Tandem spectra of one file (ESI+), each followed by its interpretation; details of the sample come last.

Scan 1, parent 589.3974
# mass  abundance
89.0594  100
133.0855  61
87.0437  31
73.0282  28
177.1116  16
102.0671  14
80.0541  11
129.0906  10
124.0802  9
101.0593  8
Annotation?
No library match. No confident formula. Low-mass fragments fit 133.0855 C6H13O3+, 129.0906 C7H13O2+, 101.0593 C5H9O2+, 89.0594 C4H9O2+, 87.0437 C4H7O2+, 73.0282 C3H5O2+. RT = 1564 s

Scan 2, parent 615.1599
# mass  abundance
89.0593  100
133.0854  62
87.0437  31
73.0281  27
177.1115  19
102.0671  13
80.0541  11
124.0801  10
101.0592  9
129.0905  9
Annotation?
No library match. Formula candidates: C35H28NaO9+ (77% of fragment height). Low-mass fragments fit 133.0854 C6H13O3+, 129.0905 C7H13O2+, 101.0592 C5H9O2+, 89.0593 C4H9O2+, 87.0437 C4H7O2+, 73.0281 C3H5O2+. RT = 1566 s

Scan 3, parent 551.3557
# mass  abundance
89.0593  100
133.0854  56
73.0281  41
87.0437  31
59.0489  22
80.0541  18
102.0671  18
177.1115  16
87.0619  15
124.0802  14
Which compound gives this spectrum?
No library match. Formula candidates: C31H51O8+ (75% of fragment height). Top candidate: [M+H]+ of C31H50O8. If C31H51O8+: main product ions: 87.0437 C4H7O2+, 73.0281 C3H5O2+, 59.0489 C3H7O+. RT = 1567 s

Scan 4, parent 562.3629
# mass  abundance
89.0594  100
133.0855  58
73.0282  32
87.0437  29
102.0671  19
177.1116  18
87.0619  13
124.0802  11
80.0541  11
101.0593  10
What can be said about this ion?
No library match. No confident formula. Low-mass fragments fit 133.0855 C6H13O3+, 101.0593 C5H9O2+, 89.0594 C4H9O2+, 87.0437 C4H7O2+, 73.0282 C3H5O2+. RT = 1568 s

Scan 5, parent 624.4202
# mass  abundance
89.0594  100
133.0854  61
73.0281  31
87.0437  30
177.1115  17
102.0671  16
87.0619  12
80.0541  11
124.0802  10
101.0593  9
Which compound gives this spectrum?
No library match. Formula candidates: C31H63NO9P+ (77% of fragment height); C33H58N3O8+ (77% of fragment height). Low-mass fragments fit 133.0854 C6H13O3+, 101.0593 C5H9O2+, 89.0594 C4H9O2+, 87.0437 C4H7O2+, 73.0281 C3H5O2+. RT = 1568 s

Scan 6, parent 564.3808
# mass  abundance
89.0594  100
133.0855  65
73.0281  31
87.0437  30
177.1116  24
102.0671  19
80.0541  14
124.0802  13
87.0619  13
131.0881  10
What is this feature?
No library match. No confident formula. Low-mass fragments fit 133.0855 C6H13O3+, 89.0594 C4H9O2+, 87.0437 C4H7O2+, 73.0281 C3H5O2+. RT = 1569 s

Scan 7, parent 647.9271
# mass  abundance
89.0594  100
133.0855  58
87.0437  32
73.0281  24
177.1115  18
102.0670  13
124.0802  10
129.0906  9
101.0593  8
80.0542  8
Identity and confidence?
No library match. No confident formula. Low-mass fragments fit 133.0855 C6H13O3+, 129.0906 C7H13O2+, 101.0593 C5H9O2+, 89.0594 C4H9O2+, 87.0437 C4H7O2+, 73.0281 C3H5O2+. RT = 1570 s

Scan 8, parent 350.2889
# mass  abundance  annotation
227.2000  100
101.0593  56  C5H9O2+
89.0594  38
87.0438  31  C4H7O2+
151.0960  30  C6H15O4+
57.0697  26  C4H9+
71.0853  21  C5H11+
85.1009  17  C6H13+
133.0855  13
228.2034  9
Which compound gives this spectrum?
C18H40NO5+; most likely C18H36O5 as [M+NH4]+. No structure assigned. RT = 1571 s.
Chance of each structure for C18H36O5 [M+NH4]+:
- 23% 2-[2-(2-hydroxyethoxy)ethoxy]ethyl dodecanoate, CCCCCCCCCCCC(=O)OCCOCCOCCO
- 77% none of these

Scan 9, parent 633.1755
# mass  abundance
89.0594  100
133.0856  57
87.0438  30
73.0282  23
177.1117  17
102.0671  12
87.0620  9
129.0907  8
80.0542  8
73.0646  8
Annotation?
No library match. Formula candidates: C28H34NaO15+ (81% of fragment height). Low-mass fragments fit 133.0856 C6H13O3+, 129.0907 C7H13O2+, 89.0594 C4H9O2+, 87.0438 C4H7O2+, 73.0646 C4H9O+, 73.0282 C3H5O2+. RT = 1578 s

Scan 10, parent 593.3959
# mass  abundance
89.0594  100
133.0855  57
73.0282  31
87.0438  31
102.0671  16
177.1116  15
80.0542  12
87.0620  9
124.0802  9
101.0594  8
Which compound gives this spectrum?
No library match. No confident formula. Low-mass fragments fit 133.0855 C6H13O3+, 101.0594 C5H9O2+, 89.0594 C4H9O2+, 87.0438 C4H7O2+, 73.0282 C3H5O2+. RT = 1578 s

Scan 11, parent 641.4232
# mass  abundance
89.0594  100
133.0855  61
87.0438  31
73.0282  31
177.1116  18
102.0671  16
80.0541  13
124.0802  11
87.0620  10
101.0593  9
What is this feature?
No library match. Formula candidates: C35H61O10+ (76% of fragment height). Top candidate: [M+H]+ of C35H60O10. If C35H61O10+: peaks explained: 101.0593 C5H9O2+, 87.0438 C4H7O2+, 73.0282 C3H5O2+. RT = 1579 s

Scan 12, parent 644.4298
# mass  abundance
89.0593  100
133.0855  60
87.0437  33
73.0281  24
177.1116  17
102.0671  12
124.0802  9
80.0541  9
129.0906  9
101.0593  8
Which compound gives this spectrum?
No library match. No confident formula. Low-mass fragments fit 133.0855 C6H13O3+, 129.0906 C7H13O2+, 101.0593 C5H9O2+, 89.0593 C4H9O2+, 87.0437 C4H7O2+, 73.0281 C3H5O2+. RT = 1582 s

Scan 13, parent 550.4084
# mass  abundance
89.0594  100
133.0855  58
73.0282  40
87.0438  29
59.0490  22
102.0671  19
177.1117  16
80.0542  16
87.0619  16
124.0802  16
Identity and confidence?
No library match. No confident formula. Low-mass fragments fit 133.0855 C6H13O3+, 89.0594 C4H9O2+, 87.0438 C4H7O2+, 73.0282 C3H5O2+, 59.0490 C3H7O+. RT = 1584 s

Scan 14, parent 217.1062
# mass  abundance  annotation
173.0804  100  C8H13O4+ loss of C2H4O
217.1063  91  C10H17O5+ precursor
155.0699  85  C8H11O3+ loss of C2H6O2
199.1476  56
170.1535  55
111.0437  48  C6H7O2+
57.0697  22  C4H9+
90.0546  22
105.0696  21  C8H9+
159.1163  21
Annotation?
[M+H]+ of C10H16O5; a weak lead is Lactone G (AA-DEG), O=C1CCCCC(=O)OCCOCCO1 or something close to it. RT = 1584 s.
Chance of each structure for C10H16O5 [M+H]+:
- 25% Lactone G (AA-DEG), O=C1CCCCC(=O)OCCOCCO1
- 75% none of these

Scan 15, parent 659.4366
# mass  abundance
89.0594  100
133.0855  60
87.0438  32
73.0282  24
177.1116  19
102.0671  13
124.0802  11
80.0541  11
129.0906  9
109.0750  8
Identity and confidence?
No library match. No confident formula. Low-mass fragments fit 133.0855 C6H13O3+, 129.0906 C7H13O2+, 89.0594 C4H9O2+, 87.0438 C4H7O2+, 73.0282 C3H5O2+. RT = 1585 s

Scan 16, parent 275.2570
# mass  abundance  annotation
89.0594  100
57.0697  75  C4H9+
107.0699  64  C4H11O3+
71.0853  59  C5H11+
85.1009  38  C6H13+
59.0490  13  C3H7O+
99.1165  3
73.0282  3
248.9002  2
90.0627  2
Identity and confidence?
[M+H]+ of C16H34O3; probably 2-(2-dodecoxyethoxy)ethanol, CCCCCCCCCCCCOCCOCCO or a near isomer. Likely class: Organooxygen compounds. RT = 1586 s.
Chance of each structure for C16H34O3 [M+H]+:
- 77% 2-(2-dodecoxyethoxy)ethanol, CCCCCCCCCCCCOCCOCCO
- 23% none of these

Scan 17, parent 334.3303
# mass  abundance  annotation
89.0594  100
71.0853  47  C5H11+
57.0697  47  C4H9+
227.2000  39
85.1009  37  C6H13+
133.0855  26
87.0438  20  C4H7O2+
228.2032  15
73.0282  10  C3H5O2+
151.0963  9
What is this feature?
C19H44NO3+; most likely C19H40O3 as [M+NH4]+. No structure assigned. RT = 1586 s.
Chance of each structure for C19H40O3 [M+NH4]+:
- 46% 2-(2-pentadecoxyethoxy)ethanol, CCCCCCCCCCCCCCCOCCOCCO
- 54% none of these

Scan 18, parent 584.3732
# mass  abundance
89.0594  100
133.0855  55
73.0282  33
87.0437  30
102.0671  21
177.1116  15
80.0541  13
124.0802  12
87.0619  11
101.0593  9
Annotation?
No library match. No confident formula. Low-mass fragments fit 133.0855 C6H13O3+, 101.0593 C5H9O2+, 89.0594 C4H9O2+, 87.0437 C4H7O2+, 73.0282 C3H5O2+. RT = 1590 s

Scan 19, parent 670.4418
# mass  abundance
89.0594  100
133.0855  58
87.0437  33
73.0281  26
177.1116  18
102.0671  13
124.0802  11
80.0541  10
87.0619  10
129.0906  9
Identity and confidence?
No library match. Formula candidates: C36H65NO8P+ (80% of fragment height). Top candidate: [M+H]+ of C36H64NO8P. If C36H65NO8P+: peaks explained: 129.0906 C7H13O2+, 87.0437 C4H7O2+, 73.0281 C3H5O2+. RT = 1590 s

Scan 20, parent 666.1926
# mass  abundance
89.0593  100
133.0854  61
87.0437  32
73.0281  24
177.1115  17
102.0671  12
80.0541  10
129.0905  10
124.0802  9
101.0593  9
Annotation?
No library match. No confident formula. Low-mass fragments fit 133.0854 C6H13O3+, 129.0905 C7H13O2+, 101.0593 C5H9O2+, 89.0593 C4H9O2+, 87.0437 C4H7O2+, 73.0281 C3H5O2+. RT = 1592 s

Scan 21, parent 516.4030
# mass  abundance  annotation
89.0594  100
133.0855  49
73.0281  41  C3H5O2+
87.0437  27  C4H7O2+
59.0490  26  C3H7O+
80.0541  21
102.0671  19
177.1117  13
124.0802  13
299.0607  13
Identity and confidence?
Best ion formula, uncertain: C32H54NO4+. RT = 1592 s

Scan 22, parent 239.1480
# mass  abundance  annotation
89.0594  100  C4H9O2+
195.1221  47  C8H19O5+ loss of C2H4O
73.0282  46  C3H5O2+
133.0855  43  C6H13O3+
59.0490  23  C3H7O+
221.1530  15
87.0438  12  C4H7O2+
57.0697  11  C4H9+
81.0695  11  C6H9+
109.1008  10  C8H13+
What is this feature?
[M+H]+ of C10H22O6; a weak lead is pentaethylene glycol, OCCOCCOCCOCCOCCO or something close to it. Likely class: Organooxygen compounds. RT = 1594 s.
Chance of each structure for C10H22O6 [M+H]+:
- 42% pentaethylene glycol, OCCOCCOCCOCCOCCO
- 58% none of these

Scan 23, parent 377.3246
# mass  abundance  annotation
227.2000  100
89.0594  95
57.0697  57  C4H9+
71.0853  46  C5H11+
151.0962  41  C6H15O4+
133.0856  39
101.0594  38  C5H9O2+
85.1010  34  C6H13+
74.0962  29
73.0281  27  C3H5O2+
What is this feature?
Ion formula C21H45O5+; adduct and structure open. RT = 1595 s

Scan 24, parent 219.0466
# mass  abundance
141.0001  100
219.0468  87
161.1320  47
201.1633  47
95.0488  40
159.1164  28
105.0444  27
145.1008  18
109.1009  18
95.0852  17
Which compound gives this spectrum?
[M+H]+ of C12H10O2S: Diphenylsulfone, O=S(=O)(c1ccccc1)c1ccccc1. RT = 1602 s

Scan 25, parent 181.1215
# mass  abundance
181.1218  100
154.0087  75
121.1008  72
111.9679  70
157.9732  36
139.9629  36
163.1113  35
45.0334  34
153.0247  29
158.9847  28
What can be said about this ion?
C11H17O2+; most likely C11H16O2 as [M+H]+. No structure assigned. RT = 1602 s

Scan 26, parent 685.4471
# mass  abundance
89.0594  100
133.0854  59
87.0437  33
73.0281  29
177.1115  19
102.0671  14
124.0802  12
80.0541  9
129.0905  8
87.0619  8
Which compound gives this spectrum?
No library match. No confident formula. Low-mass fragments fit 133.0854 C6H13O3+, 129.0905 C7H13O2+, 89.0594 C4H9O2+, 87.0437 C4H7O2+, 73.0281 C3H5O2+. RT = 1608 s

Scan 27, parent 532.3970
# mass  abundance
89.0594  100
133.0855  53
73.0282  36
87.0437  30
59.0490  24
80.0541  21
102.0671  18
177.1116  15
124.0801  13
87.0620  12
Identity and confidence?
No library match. No confident formula. Low-mass fragments fit 133.0855 C6H13O3+, 89.0594 C4H9O2+, 87.0437 C4H7O2+, 73.0282 C3H5O2+, 59.0490 C3H7O+. RT = 1609 s

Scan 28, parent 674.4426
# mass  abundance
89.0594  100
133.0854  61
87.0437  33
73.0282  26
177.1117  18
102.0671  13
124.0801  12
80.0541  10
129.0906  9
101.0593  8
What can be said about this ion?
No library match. No confident formula. Low-mass fragments fit 133.0854 C6H13O3+, 129.0906 C7H13O2+, 101.0593 C5H9O2+, 89.0594 C4H9O2+, 87.0437 C4H7O2+, 73.0282 C3H5O2+. RT = 1610 s

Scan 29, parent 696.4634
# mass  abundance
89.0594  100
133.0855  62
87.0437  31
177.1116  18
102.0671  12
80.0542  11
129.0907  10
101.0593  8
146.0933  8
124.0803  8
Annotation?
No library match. Formula candidates: C38H66NO10+ (71% of fragment height). Low-mass fragments fit 133.0855 C6H13O3+, 129.0907 C7H13O2+, 101.0593 C5H9O2+, 89.0594 C4H9O2+, 87.0437 C4H7O2+. RT = 1610 s

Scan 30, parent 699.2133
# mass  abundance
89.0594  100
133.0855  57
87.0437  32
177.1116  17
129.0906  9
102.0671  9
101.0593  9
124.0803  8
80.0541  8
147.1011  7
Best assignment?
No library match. Formula candidates: C35H36N2NaO12+ (75% of fragment height). Low-mass fragments fit 147.1011 C7H15O3+, 133.0855 C6H13O3+, 129.0906 C7H13O2+, 101.0593 C5H9O2+, 89.0594 C4H9O2+, 87.0437 C4H7O2+. RT = 1610 s

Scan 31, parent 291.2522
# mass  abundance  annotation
89.0594  100
107.0699  46  C4H11O3+
71.0853  40  C5H11+
57.0697  40  C4H9+
85.1009  32  C6H13+
151.0960  12  C6H15O4+
133.0855  9
59.0490  6  C3H7O+
87.0437  5  C4H7O2+
99.1166  4
Best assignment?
[M+H]+ of C16H34O4; a weak lead is 2-[2-(2-decoxyethoxy)ethoxy]ethanol, CCCCCCCCCCOCCOCCOCCO or something close to it. Likely class: Organooxygen compounds. RT = 1611 s.
Chance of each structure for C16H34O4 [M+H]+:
- 55% 2-[2-(2-decoxyethoxy)ethoxy]ethanol, CCCCCCCCCCOCCOCCOCCO
- 4% 2-[2-(2-decan-2-yloxyethoxy)ethoxy]ethanol, CCCCCCCCC(C)OCCOCCOCCO
- 41% none of these

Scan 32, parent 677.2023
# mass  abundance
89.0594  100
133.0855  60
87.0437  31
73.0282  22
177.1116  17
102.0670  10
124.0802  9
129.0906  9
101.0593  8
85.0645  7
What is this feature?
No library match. Formula candidates: C30H38NaO16+ (79% of fragment height). Low-mass fragments fit 133.0855 C6H13O3+, 129.0906 C7H13O2+, 101.0593 C5H9O2+, 89.0594 C4H9O2+, 87.0437 C4H7O2+, 85.0645 C5H9O+, 73.0282 C3H5O2+. RT = 1611 s

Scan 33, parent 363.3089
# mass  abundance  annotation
89.0594  100
133.0855  35
57.0697  34  C4H9+
71.0853  30  C5H11+
151.0961  23  C6H15O4+
85.1008  21  C6H13+
195.1221  11  C8H19O5+
74.0961  9
107.0698  6  C4H11O3+
59.0489  5  C3H7O+
What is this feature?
[M+H]+ of C20H42O5; a weak lead is 2-[2-[2-[2-(5-methylundecoxy)ethoxy]ethoxy]ethoxy]ethanol, CCCCCCC(C)CCCCOCCOCCOCCOCCO or something close to it. Likely class: Organooxygen compounds. RT = 1612 s.
Chance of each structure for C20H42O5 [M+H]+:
- 30% 3,6,9,12-Tetraoxatetracosan-1-ol, CCCCCCCCCCCCOCCOCCOCCOCCO
- 7% 2-[2-[2-[2-(3-methylundecoxy)ethoxy]ethoxy]ethoxy]ethanol, CCCCCCCCC(C)CCOCCOCCOCCOCCO
- 6% 2-[2-[2-[2-(5-methylundecoxy)ethoxy]ethoxy]ethoxy]ethanol, CCCCCCC(C)CCCCOCCOCCOCCOCCO
- 3% 2-[2-[2-[2-(4-methylundecoxy)ethoxy]ethoxy]ethoxy]ethanol, CCCCCCCC(C)CCCOCCOCCOCCOCCO
- 54% none of these

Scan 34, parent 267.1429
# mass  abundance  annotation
73.0282  100  C3H5O2+
89.0593  35  C4H9O2+
195.1221  23  C8H19O5+ loss of C3H4O2
133.0855  18  C6H13O3+
98.9838  16
71.0489  8  C4H7O+
59.0489  7  C3H7O+
95.0851  6  C7H11+
69.0696  6  C5H9+
233.1525  6
Which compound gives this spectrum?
C11H23O7+; most likely C11H22O7 as [M+H]+. No structure assigned. RT = 1612 s

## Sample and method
Species: Archangium primigenium
MS platform: Orbitrap Fusion
Sample metadata: method: Orbitrap Fusion
Study: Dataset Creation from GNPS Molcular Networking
